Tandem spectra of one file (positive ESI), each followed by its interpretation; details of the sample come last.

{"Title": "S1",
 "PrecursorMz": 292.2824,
 "data": [[57.074, 6], [71.087, 7], [85.102, 5], [89.061, 18], [99.117, 3], [107.071, 22, "C4H11O3+"], [169.199, 2], [275.257, 100, "C16H35O3+"], [292.285, 8, "C16H38NO3+ precursor"]]}
Call: Tentatively 2-(2-dodecoxyethoxy)ethanol, CCCCCCCCCCCCOCCOCCO or a related isomer (C16H34O3, [M+NH4]+). Likely class: Organooxygen compounds. (p = 0.69). It comes off at 115 s.
Candidates for C16H34O3 [M+NH4]+, with the chance of each: 2-(2-dodecoxyethoxy)ethanol, CCCCCCCCCCCCOCCOCCO (0.69); something else (0.31)

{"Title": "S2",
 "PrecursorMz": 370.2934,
 "data": [[57.073, 3], [71.088, 5], [85.101, 4, "C6H13+"], [89.061, 4], [93.069, 3], [95.087, 2], [121.065, 24, "C8H9O+"], [127.147, 3], [133.087, 5], [139.075, 4], [165.092, 27, "C10H13O2+"], [195.034, 2], [200.239, 6], [209.119, 4], [227.128, 100, "C12H19O4+"], [247.212, 4], [277.219, 4], [293.007, 2], [310.270, 2], [312.207, 3], [317.286, 6], [334.319, 2], [335.294, 14], [352.320, 16], [353.267, 17, "C21H37O4+"], [370.295, 50, "C21H40NO4+ precursor"]]}
Call: Tentatively CCCCCCC(C)(C)c1ccc(OCCOCCOCCO)cc1 or a related isomer (C21H36O4, [M+NH4]+). (p = 0.51). It comes off at 90 s.
Candidates for C21H36O4 [M+NH4]+, with the chance of each: CCCCCCC(C)(C)c1ccc(OCCOCCOCCO)cc1 (0.43); 2-[2-[2-(4-nonylphenoxy)ethoxy]ethoxy]ethanol, CCCCCCCCCc1ccc(OCCOCCOCCO)cc1 (0.03); something else (0.54)

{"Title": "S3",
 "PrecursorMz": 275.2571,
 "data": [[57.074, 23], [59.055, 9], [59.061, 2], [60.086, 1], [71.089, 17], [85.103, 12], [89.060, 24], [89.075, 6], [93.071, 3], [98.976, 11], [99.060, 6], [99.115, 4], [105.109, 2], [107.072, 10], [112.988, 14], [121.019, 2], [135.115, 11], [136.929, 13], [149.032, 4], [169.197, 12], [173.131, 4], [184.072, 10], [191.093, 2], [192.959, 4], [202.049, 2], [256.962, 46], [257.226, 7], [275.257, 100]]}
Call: Ion formula probably C16H35O3+. It comes off at 115 s.

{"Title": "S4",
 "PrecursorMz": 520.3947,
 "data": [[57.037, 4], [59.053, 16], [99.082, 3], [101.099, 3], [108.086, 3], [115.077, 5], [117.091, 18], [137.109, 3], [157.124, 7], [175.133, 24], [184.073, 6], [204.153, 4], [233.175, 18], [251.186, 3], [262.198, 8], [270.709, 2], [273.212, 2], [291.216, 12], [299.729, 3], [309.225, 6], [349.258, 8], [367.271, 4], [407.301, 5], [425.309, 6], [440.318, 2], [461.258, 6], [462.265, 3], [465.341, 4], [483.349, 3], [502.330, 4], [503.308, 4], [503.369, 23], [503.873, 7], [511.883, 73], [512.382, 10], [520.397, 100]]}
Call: Neutral losses: NH3 to 503.369. Small ions: 115.077 C6H11O2+. It comes off at 91 s.

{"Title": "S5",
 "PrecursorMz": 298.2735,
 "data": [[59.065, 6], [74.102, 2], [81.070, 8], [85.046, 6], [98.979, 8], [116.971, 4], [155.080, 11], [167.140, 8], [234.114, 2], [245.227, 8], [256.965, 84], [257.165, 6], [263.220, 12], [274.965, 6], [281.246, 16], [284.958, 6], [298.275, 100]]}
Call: Ion formula probably C18H36NO2+. It comes off at 113 s.

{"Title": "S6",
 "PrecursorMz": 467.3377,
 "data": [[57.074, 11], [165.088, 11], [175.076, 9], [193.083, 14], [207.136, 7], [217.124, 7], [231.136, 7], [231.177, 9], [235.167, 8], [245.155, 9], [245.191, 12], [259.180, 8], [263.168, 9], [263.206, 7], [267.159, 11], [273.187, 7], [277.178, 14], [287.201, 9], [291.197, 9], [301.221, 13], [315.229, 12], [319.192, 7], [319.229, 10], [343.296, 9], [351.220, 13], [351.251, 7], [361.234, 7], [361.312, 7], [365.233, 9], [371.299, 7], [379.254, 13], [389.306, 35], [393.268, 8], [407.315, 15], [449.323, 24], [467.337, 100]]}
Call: Ion formula C27H47O6+; adduct and structure open. It comes off at 108 s.

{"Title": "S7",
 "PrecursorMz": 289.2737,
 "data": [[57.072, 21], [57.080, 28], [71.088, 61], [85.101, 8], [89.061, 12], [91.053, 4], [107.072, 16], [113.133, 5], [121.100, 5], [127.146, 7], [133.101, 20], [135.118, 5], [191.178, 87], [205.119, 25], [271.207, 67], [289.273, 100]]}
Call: Small ions: 113.133 C8H17+, 85.101 C6H13+. It comes off at 110 s.

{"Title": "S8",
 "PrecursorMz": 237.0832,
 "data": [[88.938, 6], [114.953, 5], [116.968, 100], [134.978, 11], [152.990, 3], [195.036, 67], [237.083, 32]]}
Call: Probably not a sample metabolite as such: calcium adduct ion, CaC8H21O3S+. (p = 0.93). It comes off at 87 s.

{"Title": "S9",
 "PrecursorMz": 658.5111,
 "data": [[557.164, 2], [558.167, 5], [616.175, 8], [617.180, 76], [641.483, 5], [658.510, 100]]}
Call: Ion formula probably C33H72NO11+. The call may need more than this one scan. It comes off at 109 s.

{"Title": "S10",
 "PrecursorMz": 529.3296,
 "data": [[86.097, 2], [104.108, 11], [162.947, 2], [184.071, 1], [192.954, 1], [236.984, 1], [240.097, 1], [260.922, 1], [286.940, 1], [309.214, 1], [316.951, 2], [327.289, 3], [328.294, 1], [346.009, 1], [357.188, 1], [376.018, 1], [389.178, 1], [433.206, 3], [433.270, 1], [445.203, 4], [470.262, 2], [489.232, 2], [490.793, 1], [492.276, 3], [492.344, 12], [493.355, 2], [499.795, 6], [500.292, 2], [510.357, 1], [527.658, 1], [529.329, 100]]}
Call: Neutral losses: HCl to 493.355. Small ions: 104.108 C5H14NO+, 86.097 C5H12N+. It comes off at 114 s.

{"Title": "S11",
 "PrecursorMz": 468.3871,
 "data": [[89.061, 8], [133.086, 11], [177.111, 6], [213.222, 3], [257.248, 5, "C16H33O2+"], [283.175, 11, "C12H27O7+"], [327.288, 4], [424.337, 4], [434.366, 2], [451.362, 95, "C24H51O7+"], [459.846, 5], [468.389, 100, "C24H54NO7+ precursor"]]}
Call: Ion C24H54NO7+, likely [M+NH4]+ of C24H50O7; structure open. Likely class: Organooxygen compounds. (p = 0.90). It comes off at 103 s.
Candidates for C24H50O7 [M+NH4]+, with the chance of each: Hexaethylene glycol monododecyl ether, CCCCCCCCCCCCOCCOCCOCCOCCOCCOCCO (0.45); CCCCCCCCCCC(C)OCCOCCOCCOCCOCCOCCO (in silico) (0.04); CCCCCCCC(CCCC)OCCOCCOCCOCCOCCOCCO (0.03); something else (0.48)

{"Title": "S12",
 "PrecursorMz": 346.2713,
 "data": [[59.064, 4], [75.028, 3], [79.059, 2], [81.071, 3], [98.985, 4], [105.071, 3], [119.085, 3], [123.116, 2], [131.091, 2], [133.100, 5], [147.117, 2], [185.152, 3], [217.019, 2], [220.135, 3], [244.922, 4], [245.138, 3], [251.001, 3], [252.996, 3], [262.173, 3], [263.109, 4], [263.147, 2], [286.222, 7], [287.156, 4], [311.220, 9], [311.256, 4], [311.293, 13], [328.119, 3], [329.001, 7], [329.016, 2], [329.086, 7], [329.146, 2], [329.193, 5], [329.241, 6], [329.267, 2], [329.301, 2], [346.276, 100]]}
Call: Small ions: 123.116 C9H15+, 119.085 C9H11+, 105.071 C8H9+, 81.071 C6H9+. It comes off at 98 s.

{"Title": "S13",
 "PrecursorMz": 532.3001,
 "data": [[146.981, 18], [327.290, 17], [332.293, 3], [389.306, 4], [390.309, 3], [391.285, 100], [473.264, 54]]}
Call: Formula candidates: C24H48NNaO8P+ (score 0.17, explains 97%). It comes off at 101 s.

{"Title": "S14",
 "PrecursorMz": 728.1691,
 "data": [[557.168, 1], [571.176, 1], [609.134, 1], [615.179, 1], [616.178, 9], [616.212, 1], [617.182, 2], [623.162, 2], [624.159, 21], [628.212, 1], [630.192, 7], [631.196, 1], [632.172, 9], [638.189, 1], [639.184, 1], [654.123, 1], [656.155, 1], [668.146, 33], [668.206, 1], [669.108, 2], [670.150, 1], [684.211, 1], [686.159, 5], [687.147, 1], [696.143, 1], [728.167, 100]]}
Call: Neutral losses: C2H2O to 686.159, C2H4O2 to 668.146, H3PO4 to 630.192. It comes off at 82 s.

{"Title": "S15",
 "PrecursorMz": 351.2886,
 "data": [[59.062, 7], [67.057, 9], [81.071, 6], [83.052, 3], [93.069, 3], [93.079, 2], [95.086, 7, "C7H11+"], [97.104, 3], [116.969, 8], [121.102, 5, "C9H13+"], [126.092, 5], [127.087, 8], [133.106, 9], [135.118, 8], [147.083, 3], [149.020, 8], [151.100, 3], [153.125, 2], [155.084, 4], [157.100, 5, "C12H13+"], [157.131, 5], [163.147, 4, "C12H19+"], [195.035, 11], [197.125, 7], [232.982, 20], [235.205, 95, "C16H27O+"], [263.203, 5], [267.151, 7], [268.173, 4], [269.168, 9], [315.268, 6, "C22H35O+"], [333.278, 100, "C22H37O2+"], [333.307, 6], [334.267, 4], [334.285, 4], [351.290, 97, "C22H39O3+ precursor"]]}
Call: Ion formula probably C22H39O3+. This ion alone may not settle the call. (p = 0.83). It comes off at 88 s.

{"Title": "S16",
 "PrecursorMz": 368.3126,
 "data": [[81.078, 5], [93.071, 8, "C7H9+"], [95.087, 10, "C7H11+"], [107.086, 5, "C8H11+"], [117.077, 6], [121.101, 7, "C9H13+"], [127.111, 6, "C8H15O+"], [128.105, 6], [133.102, 9, "C10H13+"], [135.117, 8, "C10H15+"], [137.098, 7], [141.128, 16, "C9H17O+"], [180.176, 6], [189.165, 7, "C14H21+"], [191.181, 6], [193.157, 10], [207.175, 11, "C14H23O+"], [212.171, 6], [225.126, 6], [225.184, 15, "C14H25O2+"], [226.181, 19, "C13H24NO2+"], [228.194, 13], [242.211, 12, "C14H28NO2+"], [267.163, 69], [285.178, 10], [287.276, 5], [297.274, 6], [327.223, 15], [332.295, 11, "C22H38NO+"], [333.279, 91, "C22H37O2+"], [350.308, 72, "C22H40NO2+"], [351.203, 5], [351.245, 6], [351.285, 17], [351.300, 10], [368.316, 100, "C22H42NO3+ precursor"]]}
Call: Ion C22H42NO3+, likely [M+H]+ of C22H41NO3; structure open. (p = 0.85). It comes off at 90 s.

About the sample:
Organism or sample type: Homo sapiens
Material: white subcutaneous adipose tissue
Method: QTOF positive mode
Dataset: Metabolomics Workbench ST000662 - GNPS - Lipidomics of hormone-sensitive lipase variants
